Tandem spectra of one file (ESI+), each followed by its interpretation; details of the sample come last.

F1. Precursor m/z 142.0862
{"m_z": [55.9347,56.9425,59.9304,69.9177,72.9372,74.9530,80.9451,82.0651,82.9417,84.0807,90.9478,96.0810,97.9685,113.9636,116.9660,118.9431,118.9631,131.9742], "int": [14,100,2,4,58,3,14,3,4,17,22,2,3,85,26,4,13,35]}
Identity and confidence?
Best ion formula, uncertain: C7H12NO2+. Some main peaks are unassigned, so the spectrum may be mixed.

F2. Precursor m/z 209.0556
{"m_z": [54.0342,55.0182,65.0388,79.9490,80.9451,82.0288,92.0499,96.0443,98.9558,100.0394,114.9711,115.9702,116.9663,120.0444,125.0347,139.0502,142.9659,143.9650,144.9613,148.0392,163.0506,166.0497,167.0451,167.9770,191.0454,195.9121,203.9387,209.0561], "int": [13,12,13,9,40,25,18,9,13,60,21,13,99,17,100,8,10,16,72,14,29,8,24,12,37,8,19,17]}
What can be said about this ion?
Best ion formula, uncertain: C9H9N2O4+. This spectrum alone may not be enough to confirm it. Confidence 0.81.
Annotated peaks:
209.0561 precursor
191.0454 C9H7N2O3+
167.0451 C7H7N2O3+
166.0497 C8H8NO3+
163.0506 C8H7N2O2+
148.0392 C8H6NO2+
139.0502 C6H7N2O2+
125.0347 C5H5N2O2+
120.0444 C7H6NO+
100.0394 C4H6NO2+
96.0443 C5H6NO+
92.0499 C6H6N+
82.0288 C4H4NO+
65.0388 C5H5+
55.0182 C3H3O+
54.0342 C3H4N+

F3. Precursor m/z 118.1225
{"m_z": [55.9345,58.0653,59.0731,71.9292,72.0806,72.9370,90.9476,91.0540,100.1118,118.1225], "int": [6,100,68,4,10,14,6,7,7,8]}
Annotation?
C6H16NO+; most likely C6H15NO as [M+H]+. No structure assigned. Confidence 0.77.
Chance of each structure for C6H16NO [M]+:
0.12 2-methylcholine, CC(O)C[N+](C)(C)C
0.04 3-hydroxypropyl(trimethyl)azanium, C[N+](C)(C)CCCO
0.84 other
Annotated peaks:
118.1225 precursor
100.1118 C6H14N+
72.0806 C4H10N+
58.0653 C3H8N+

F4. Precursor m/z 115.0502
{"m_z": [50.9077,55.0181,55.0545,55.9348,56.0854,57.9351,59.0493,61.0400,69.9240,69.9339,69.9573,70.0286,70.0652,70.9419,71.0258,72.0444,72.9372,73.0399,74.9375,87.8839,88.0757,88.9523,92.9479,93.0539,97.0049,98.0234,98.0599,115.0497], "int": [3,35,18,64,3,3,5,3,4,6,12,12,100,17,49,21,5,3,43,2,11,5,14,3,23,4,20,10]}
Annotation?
C4H7N2O2+; most likely C4H6N2O2 as [M+H]+. No structure assigned. Some main peaks are unassigned, so the spectrum may be mixed.

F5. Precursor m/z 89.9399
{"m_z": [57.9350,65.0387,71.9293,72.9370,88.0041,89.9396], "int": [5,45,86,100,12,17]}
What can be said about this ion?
Likely inorganic or metal-containing ion. Confidence 0.80.

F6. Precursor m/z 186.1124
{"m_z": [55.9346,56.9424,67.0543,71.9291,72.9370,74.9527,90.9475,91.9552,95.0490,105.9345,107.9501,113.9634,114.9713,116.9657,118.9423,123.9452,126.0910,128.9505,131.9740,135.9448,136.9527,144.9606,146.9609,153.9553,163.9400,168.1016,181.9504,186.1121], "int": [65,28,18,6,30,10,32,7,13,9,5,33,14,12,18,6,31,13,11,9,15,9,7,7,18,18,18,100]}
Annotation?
Composition C9H16NO3+; not identified further. Some main peaks are unassigned, so the spectrum may be mixed.

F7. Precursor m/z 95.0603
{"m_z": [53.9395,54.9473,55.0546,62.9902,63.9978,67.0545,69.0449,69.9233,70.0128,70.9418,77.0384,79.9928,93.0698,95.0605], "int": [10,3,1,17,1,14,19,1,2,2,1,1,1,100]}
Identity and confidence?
Tentatively 1-Vinylimidazole, C=Cn1ccnc1 (C5H6N2, [M+H]+).

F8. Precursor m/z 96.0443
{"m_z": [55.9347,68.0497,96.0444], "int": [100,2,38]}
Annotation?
Best ion formula, uncertain: C5H6NO+. Some main peaks are unassigned, so the spectrum may be mixed.
